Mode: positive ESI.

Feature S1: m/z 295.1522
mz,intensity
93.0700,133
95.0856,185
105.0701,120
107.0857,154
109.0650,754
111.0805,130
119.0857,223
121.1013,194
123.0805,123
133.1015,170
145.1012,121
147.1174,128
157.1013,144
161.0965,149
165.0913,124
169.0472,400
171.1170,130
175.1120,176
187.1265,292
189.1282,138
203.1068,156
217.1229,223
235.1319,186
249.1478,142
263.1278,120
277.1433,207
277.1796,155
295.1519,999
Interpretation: Tentative composition C14H24NaO5+. Eluted at 7.7 min.
Peak assignments: 295.1519 C14H24NaO5+ (precursor); 217.1229 C14H17O2+ (H7NaO3 lost); 203.1068 C13H15O2+ (CH9NaO3 lost); 189.1282 C13H17O+; 175.1120 C12H15O+; 171.1170 C13H15+; 169.0472 C6H10NaO4+; 165.0913 C10H13O2+; 161.0965 C11H13O+; 157.1013 C12H13+; 147.1174 C11H15+; 145.1012 C11H13+; 133.1015 C10H13+; 123.0805 C8H11O+; 121.1013 C9H13+; 119.0857 C9H11+; 111.0805 C7H11O+; 109.0650 C7H9O+; 107.0857 C8H11+; 105.0701 C8H9+; 95.0856 C7H11+; 93.0700 C7H9+

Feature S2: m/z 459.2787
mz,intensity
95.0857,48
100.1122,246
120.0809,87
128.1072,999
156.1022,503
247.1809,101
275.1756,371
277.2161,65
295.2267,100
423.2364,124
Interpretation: Candidate ion formulas, none certain: C25H39N4O2S+ 0.27. By mass alone: 156.1022 C8H14NO2+, 128.1072 C7H14NO+, 120.0809 C8H10N+, 100.1122 C6H14N+. Eluted at 7.9 min.

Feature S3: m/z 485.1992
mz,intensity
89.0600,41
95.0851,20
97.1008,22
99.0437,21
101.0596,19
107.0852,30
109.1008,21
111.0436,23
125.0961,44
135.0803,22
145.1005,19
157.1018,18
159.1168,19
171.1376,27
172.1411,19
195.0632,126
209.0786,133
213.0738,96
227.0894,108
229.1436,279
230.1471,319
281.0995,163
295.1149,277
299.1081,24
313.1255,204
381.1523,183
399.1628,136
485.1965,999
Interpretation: By mass alone: 159.1168 C12H15+, 157.1018 C12H13+, 135.0803 C9H11O+, 125.0961 C8H13O+, 109.1008 C8H13+, 107.0852 C8H11+, 101.0596 C5H9O2+, 99.0437 C5H7O2+, 97.1008 C7H13+, 95.0851 C7H11+, 89.0600 C4H9O2+. Eluted at 7.8 min.

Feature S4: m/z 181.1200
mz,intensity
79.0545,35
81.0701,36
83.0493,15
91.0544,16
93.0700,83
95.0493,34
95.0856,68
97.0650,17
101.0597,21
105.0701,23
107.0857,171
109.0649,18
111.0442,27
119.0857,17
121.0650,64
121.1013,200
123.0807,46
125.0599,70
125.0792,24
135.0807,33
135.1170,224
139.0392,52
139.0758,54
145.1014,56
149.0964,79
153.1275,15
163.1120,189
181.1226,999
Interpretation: By mass alone: 135.0807 C9H11O+, 123.0807 C8H11O+, 121.0650 C8H9O+, 109.0649 C7H9O+, 107.0857 C8H11+, 105.0701 C8H9+, 101.0597 C5H9O2+. Eluted at 7.9 min.

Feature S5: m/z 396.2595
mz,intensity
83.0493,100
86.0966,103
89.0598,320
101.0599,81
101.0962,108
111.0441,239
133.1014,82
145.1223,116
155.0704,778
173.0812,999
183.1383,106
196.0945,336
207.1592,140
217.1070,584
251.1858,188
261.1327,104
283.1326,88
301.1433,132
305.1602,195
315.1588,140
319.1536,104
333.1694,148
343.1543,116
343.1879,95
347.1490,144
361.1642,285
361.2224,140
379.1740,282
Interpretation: Tentatively CCCCOCCOCCOCCOCCOC(=O)CCCCC(=O)O or a related isomer (C18H34O8, [M+NH4]+). Eluted at 7.6 min.
Peak assignments: 361.2224 C18H33O7+ (H2O + NH3 lost); 251.1858 C12H27O5+; 217.1070 C10H17O5+; 207.1592 C10H23O4+; 183.1383 C11H19O2+; 173.0812 C8H13O4+; 155.0704 C8H11O3+; 145.1223 C8H17O2+; 133.1014 C10H13+; 111.0441 C6H7O2+; 101.0962 C6H13O+; 101.0599 C5H9O2+; 89.0598 C4H9O2+; 83.0493 C5H7O+
Structure candidates for C18H34O8 [M+NH4]+, most likely first: CCCCOCCOCCOCCOCCOC(=O)CCCCC(=O)O: 37%; other: 63%

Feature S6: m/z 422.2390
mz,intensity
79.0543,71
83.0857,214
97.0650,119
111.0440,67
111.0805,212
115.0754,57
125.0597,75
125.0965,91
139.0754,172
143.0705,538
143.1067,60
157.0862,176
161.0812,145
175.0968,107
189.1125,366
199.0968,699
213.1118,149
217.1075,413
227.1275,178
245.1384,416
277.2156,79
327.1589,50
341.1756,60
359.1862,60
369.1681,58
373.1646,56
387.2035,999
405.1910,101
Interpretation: Ion formula C19H36NO9+; adduct and structure open. Likely class: Glycerolipids. Eluted at 7.7 min.
Peak assignments: 277.2156 C18H29O2+; 245.1384 C12H21O5+; 227.1275 C12H19O4+; 217.1075 C10H17O5+; 213.1118 C11H17O4+; 199.0968 C10H15O4+; 189.1125 C9H17O4+; 175.0968 C8H15O4+; 161.0812 C7H13O4+; 157.0862 C8H13O3+; 143.1067 C8H15O2+; 143.0705 C7H11O3+; 139.0754 C8H11O2+; 125.0965 C8H13O+; 125.0597 C7H9O2+; 115.0754 C6H11O2+; 111.0805 C7H11O+; 111.0440 C6H7O2+; 97.0650 C6H9O+; 83.0857 C6H11+; 79.0543 C6H7+

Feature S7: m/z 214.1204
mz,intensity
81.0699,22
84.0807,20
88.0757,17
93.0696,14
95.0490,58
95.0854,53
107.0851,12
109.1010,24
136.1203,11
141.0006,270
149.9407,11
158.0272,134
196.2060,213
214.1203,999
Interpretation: Ion formula C12H17NNaO+; adduct and structure open. Another ion of the same compound would help confirm this. Eluted at 7.8 min.

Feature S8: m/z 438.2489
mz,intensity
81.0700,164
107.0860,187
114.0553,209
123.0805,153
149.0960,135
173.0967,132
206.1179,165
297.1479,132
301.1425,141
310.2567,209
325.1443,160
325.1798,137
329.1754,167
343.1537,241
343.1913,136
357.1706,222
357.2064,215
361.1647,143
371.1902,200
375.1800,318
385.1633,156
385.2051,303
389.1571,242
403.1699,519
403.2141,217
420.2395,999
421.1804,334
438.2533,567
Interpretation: Losses from the precursor: H2O to 420.2395. By mass alone: 149.0960 C10H13O+, 123.0805 C8H11O+, 114.0553 C5H8NO2+, 107.0860 C8H11+, 81.0700 C6H9+. Eluted at 7.6 min.

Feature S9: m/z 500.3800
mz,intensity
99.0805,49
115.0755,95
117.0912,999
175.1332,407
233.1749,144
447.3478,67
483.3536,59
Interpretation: Likely PPG (8), CC(O)COC(C)COC(C)COC(C)COC(C)COC(C)COC(C)COC(C)CO (C24H50O9, [M+NH4]+). Likely class: Organooxygen compounds. Eluted at 7.8 min.
Peak assignments: 483.3536 C24H51O9+ (NH3 lost); 233.1749 C12H25O4+; 175.1332 C9H19O3+; 117.0912 C6H13O2+; 115.0755 C6H11O2+; 99.0805 C6H11O+
Structure candidates for C24H50O9 [M+NH4]+, most likely first: PPG (8), CC(O)COC(C)COC(C)COC(C)COC(C)COC(C)COC(C)COC(C)CO: 77%; OCCCOCCCOCCCOCCCOCCCOCCCOCCCOCCCO: 5%; CC(O)COC(C)COC(C)COC(C)COCC(C)OCC(C)OCC(C)OCC(C)O: 4%; other: 14%

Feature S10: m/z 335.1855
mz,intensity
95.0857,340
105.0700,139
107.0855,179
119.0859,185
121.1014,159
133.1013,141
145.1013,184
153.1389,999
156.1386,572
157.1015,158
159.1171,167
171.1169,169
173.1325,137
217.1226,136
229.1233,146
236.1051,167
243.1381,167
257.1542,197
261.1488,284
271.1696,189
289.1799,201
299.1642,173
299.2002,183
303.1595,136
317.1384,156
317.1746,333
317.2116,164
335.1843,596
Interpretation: Tentative composition C19H27O5+. Eluted at 7.7 min.
Peak assignments: 335.1843 C19H27O5+ (precursor); 317.1746 C19H25O4+ (H2O lost); 303.1595 C18H23O4+ (CH4O lost); 299.1642 C19H23O3+ (2 H2O lost); 289.1799 C18H25O3+ (CH2O2 lost); 271.1696 C18H23O2+ (CH2O2 + H2O lost); 261.1488 C16H21O3+ (C3H6O2 lost); 257.1542 C17H21O2+ (C2H6O3 lost); 243.1381 C16H19O2+ (C3H8O3 lost); 236.1051 C13H16O4+•; 229.1233 C15H17O2+; 217.1226 C14H17O2+; 173.1325 C13H17+; 171.1169 C13H15+; 159.1171 C12H15+; 157.1015 C12H13+; 145.1013 C11H13+; 133.1013 C10H13+; 121.1014 C9H13+; 119.0859 C9H11+; 107.0855 C8H11+; 105.0700 C8H9+; 95.0857 C7H11+

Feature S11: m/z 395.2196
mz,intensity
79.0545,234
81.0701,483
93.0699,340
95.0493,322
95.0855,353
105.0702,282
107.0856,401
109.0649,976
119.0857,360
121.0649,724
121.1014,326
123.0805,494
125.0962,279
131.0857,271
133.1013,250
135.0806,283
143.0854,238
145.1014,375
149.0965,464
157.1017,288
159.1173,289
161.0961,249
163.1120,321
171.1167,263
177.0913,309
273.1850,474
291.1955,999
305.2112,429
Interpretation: Tentative composition C19H36ClO6+. Another ion of the same compound would help confirm this. Eluted at 7.8 min.
Peak assignments: 305.2112 C19H29O3+ (H7ClO3 lost); 291.1955 C18H27O3+; 273.1850 C18H25O2+; 177.0913 C11H13O2+; 171.1167 C13H15+; 163.1120 C11H15O+; 161.0961 C11H13O+; 159.1173 C12H15+; 157.1017 C12H13+; 149.0965 C10H13O+; 145.1014 C11H13+; 143.0854 C11H11+; 135.0806 C9H11O+; 133.1013 C10H13+; 131.0857 C10H11+; 125.0962 C8H13O+; 123.0805 C8H11O+; 121.1014 C9H13+; 121.0649 C8H9O+; 119.0857 C9H11+; 109.0649 C7H9O+; 107.0856 C8H11+; 105.0702 C8H9+; 95.0855 C7H11+; 95.0493 C6H7O+; 93.0699 C7H9+; 81.0701 C6H9+; 79.0545 C6H7+

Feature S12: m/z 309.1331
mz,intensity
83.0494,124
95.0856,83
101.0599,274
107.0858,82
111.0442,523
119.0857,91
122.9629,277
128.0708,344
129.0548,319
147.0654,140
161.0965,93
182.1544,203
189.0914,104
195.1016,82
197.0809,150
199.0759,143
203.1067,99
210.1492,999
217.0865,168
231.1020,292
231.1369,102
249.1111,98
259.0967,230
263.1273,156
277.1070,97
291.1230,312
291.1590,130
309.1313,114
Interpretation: C16H21O6+; most likely C16H20O6 as [M+H]+. No structure assigned. A better scan would help confirm this. Eluted at 7.8 min.
Peak assignments: 309.1313 C16H21O6+ (precursor); 291.1230 C16H19O5+ (H2O lost); 277.1070 C15H17O5+ (CH4O lost); 263.1273 C15H19O4+ (CH2O2 lost); 259.0967 C15H15O4+ (CH6O2 lost); 231.1020 C14H15O3+ (C2H6O3 lost); 217.0865 C13H13O3+ (C3H8O3 lost); 203.1067 C13H15O2+; 199.0759 C13H11O2+; 197.0809 C10H13O4+; 195.1016 C11H15O3+; 189.0914 C12H13O2+; 161.0965 C11H13O+; 147.0654 C6H11O4+; 129.0548 C6H9O3+; 119.0857 C9H11+; 111.0442 C6H7O2+; 107.0858 C8H11+; 101.0599 C5H9O2+; 95.0856 C7H11+; 83.0494 C5H7O+
Structure candidates for C16H20O6 [M+H]+, most likely first: COC1=C(OC)C(=O)C(CCC2(C)CCC(=O)O2)=C(C)C1=O: 21%; COC1=C(OC)C(=O)C(CC=C(C)CCC(=O)O)=C(C)C1=O: 13%; COCC12C(=O)C(OC)=CC(=O)C1CC=C(C)C2CC(=O)O: 6%; C=CCC1=C(C(C)(C)CC(=O)O)C(=O)C(OC)=C(OC)C1=O: 3%; other: 57%

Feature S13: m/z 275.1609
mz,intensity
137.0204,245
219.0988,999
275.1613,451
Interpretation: Tentative composition C15H24NaO3+. Eluted at 7.6 min.
Peak assignments: 275.1613 C15H24NaO3+ (precursor); 219.0988 C11H16NaO3+ (C4H8 lost); 137.0204 C5H6NaO3+

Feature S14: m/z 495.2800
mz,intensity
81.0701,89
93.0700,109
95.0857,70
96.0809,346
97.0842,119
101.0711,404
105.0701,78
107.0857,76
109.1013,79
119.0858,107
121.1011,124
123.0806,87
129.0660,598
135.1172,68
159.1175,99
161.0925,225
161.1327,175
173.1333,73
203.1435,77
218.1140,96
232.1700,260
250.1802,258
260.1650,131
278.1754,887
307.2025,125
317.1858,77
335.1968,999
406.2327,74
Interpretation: By mass alone: 173.1333 C13H17+, 161.1327 C12H17+, 161.0925 C6H13N2O3+, 159.1175 C12H15+, 135.1172 C10H15+, 129.0660 C5H9N2O2+, 123.0806 C8H11O+, 121.1011 C9H13+, 119.0858 C9H11+, 109.1013 C8H13+, 107.0857 C8H11+, 105.0701 C8H9+, 101.0711 C4H9N2O+, 96.0809 C6H10N+, 95.0857 C7H11+, 93.0700 C7H9+, 81.0701 C6H9+. Eluted at 7.7 min.

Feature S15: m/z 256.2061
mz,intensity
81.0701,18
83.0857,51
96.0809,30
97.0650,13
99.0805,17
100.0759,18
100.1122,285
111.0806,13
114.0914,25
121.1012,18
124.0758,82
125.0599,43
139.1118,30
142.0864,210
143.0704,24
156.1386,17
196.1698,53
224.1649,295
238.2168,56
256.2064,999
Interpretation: Tentative composition C18H26N+. May be an in-source fragment. Eluted at 7.7 min.

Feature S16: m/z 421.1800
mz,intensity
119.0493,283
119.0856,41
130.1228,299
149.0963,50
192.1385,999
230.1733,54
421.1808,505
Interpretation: Candidate ion formulas, none certain: C15H30N2NaO10+ 0.13. By mass alone: 149.0963 C10H13O+, 130.1228 C7H16NO+. Eluted at 7.8 min.

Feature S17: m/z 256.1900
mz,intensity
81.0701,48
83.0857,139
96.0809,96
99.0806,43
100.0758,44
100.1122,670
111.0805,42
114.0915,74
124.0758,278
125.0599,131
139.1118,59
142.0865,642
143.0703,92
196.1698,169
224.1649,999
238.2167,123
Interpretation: C14H26NO3+; most likely C14H25NO3 as [M+H]+. No structure assigned. Eluted at 7.7 min.
Peak assignments: 224.1649 C13H22NO2+ (CH4O lost); 196.1698 C12H22NO+ (C2H4O2 lost); 143.0703 C7H11O3+; 142.0865 C7H12NO2+; 139.1118 C9H15O+; 125.0599 C7H9O2+; 124.0758 C7H10NO+; 114.0915 C6H12NO+; 111.0805 C7H11O+; 100.1122 C6H14N+; 100.0758 C5H10NO+; 99.0806 C6H11O+; 96.0809 C6H10N+; 83.0857 C6H11+; 81.0701 C6H9+

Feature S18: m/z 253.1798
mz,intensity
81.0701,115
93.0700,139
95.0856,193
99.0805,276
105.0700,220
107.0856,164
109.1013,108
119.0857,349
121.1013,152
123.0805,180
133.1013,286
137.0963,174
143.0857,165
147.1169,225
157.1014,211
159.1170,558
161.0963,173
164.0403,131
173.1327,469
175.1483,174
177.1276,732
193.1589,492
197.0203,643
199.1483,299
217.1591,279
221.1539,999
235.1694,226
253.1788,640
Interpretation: C15H25O3+; most likely C15H24O3 as [M+H]+. No structure assigned. Eluted at 7.6 min.
Peak assignments: 253.1788 C15H25O3+ (precursor); 235.1694 C15H23O2+ (H2O lost); 221.1539 C14H21O2+ (CH4O lost); 217.1591 C15H21O+ (2 H2O lost); 199.1483 C15H19+ (3 H2O lost); 193.1589 C13H21O+ (C2H4O2 lost); 177.1276 C12H17O+ (C3H8O2 lost); 175.1483 C13H19+ (C2H6O3 lost); 173.1327 C13H17+ (C2H8O3 lost); 159.1170 C12H15+ (C3H10O3 lost); 157.1014 C12H13+ (C3H12O3 lost); 147.1169 C11H15+; 137.0963 C9H13O+; 133.1013 C10H13+; 123.0805 C8H11O+; 121.1013 C9H13+; 119.0857 C9H11+; 109.1013 C8H13+; 107.0856 C8H11+; 105.0700 C8H9+; 99.0805 C6H11O+; 95.0856 C7H11+; 93.0700 C7H9+; 81.0701 C6H9+

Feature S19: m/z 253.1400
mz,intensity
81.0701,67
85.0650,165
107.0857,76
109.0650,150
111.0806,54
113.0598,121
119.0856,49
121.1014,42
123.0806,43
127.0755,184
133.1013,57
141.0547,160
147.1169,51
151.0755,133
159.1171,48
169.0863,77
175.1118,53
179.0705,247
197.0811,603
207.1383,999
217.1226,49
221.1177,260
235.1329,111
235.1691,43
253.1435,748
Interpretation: By mass alone: 127.0755 C7H11O2+, 113.0598 C6H9O2+, 111.0806 C7H11O+, 85.0650 C5H9O+, 81.0701 C6H9+. Eluted at 7.9 min.

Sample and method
Source given for the study: environmental samples
Instrument: Q Exactive
Study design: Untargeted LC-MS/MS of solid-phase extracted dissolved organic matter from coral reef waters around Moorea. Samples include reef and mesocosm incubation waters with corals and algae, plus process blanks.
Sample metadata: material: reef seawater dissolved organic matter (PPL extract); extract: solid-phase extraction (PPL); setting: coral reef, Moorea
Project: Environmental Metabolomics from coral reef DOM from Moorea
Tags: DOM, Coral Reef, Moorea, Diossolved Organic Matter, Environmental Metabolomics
